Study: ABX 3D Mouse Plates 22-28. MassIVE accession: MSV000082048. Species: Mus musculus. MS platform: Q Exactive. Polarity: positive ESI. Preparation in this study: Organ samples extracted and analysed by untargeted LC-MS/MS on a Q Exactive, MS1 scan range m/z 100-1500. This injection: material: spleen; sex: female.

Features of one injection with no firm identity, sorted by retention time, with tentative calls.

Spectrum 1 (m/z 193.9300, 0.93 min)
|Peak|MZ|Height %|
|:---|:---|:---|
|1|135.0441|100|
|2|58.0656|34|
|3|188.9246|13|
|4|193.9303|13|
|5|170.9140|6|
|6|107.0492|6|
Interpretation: No confident formula. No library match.

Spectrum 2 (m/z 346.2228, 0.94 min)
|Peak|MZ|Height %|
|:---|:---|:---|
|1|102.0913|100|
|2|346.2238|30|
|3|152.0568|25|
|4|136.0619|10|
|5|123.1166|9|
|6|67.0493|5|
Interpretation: Best ion formula, uncertain: C17H32NO6+. This scan alone may not settle the call. Estimated probability 0.77.
Fragment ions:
- m/z 346.2238 C17H32NO6+ precursor
- m/z 123.1166 C9H15+
- m/z 102.0913 C5H12NO+

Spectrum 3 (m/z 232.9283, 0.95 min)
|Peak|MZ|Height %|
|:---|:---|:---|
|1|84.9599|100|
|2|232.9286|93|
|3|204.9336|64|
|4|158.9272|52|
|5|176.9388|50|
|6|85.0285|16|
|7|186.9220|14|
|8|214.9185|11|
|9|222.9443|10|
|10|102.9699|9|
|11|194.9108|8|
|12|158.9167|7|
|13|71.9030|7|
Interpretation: Likely inorganic or metal-containing ion. Estimated probability 0.80.

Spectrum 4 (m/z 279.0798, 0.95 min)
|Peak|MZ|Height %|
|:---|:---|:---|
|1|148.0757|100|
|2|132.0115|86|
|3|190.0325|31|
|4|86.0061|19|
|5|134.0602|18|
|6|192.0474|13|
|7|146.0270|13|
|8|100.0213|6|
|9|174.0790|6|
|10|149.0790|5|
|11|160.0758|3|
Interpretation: Tentatively O=C(O)C1CSC(Cc2c[nH]c3ccc(O)cc23)N1 (C13H14N2O3S, [M+H]+). Class: Carboxylic acids and derivatives. Estimated probability 0.69.
Fragment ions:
- m/z 192.0474 C10H10NOS+ (C3H5NO2 lost)
- m/z 190.0325 C10H8NOS+ (C3H7NO2 lost)
- m/z 148.0757 C9H10NO+
- m/z 146.0270 C5H8NO2S+
- m/z 134.0602 C8H8NO+
- m/z 132.0115 C4H6NO2S+
- m/z 100.0213 C4H6NS+
- m/z 86.0061 C3H4NS+
Ranked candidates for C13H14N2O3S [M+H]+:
- O=C(O)C1CSC(Cc2c[nH]c3ccc(O)cc23)N1, p=0.69
- something else, p=0.31

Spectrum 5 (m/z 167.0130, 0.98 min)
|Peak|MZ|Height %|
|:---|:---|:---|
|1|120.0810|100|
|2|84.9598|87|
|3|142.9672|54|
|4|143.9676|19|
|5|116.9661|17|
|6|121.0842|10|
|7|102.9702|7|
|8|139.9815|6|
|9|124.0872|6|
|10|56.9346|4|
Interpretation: Reads as calcium adduct ion (CaC5H7N2O2+). Estimated probability 0.86.

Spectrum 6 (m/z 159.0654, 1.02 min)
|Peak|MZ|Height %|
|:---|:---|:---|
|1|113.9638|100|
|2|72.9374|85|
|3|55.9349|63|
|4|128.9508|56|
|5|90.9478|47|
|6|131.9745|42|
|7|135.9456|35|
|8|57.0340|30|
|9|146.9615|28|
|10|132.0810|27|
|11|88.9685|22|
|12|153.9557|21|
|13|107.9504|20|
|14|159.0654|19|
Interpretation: Best ion formula, uncertain: C7H11O4+. Much of the strong signal is not assigned to this ion.

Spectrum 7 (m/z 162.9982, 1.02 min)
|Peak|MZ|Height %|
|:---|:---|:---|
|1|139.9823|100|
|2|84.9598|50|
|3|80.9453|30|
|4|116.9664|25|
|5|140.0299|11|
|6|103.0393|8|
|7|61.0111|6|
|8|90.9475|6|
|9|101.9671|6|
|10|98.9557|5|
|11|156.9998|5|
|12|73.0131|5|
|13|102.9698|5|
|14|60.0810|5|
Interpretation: Likely inorganic or metal-containing ion. This scan alone may not settle the call. Estimated probability 0.78.

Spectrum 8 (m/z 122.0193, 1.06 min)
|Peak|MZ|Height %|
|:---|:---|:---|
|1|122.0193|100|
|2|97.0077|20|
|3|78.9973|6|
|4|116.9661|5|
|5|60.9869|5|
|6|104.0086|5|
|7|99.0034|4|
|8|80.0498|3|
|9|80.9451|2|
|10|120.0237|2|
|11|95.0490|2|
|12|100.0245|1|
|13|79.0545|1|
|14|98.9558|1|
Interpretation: Mass differences fit H2O to 104.0086. No confident formula. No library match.
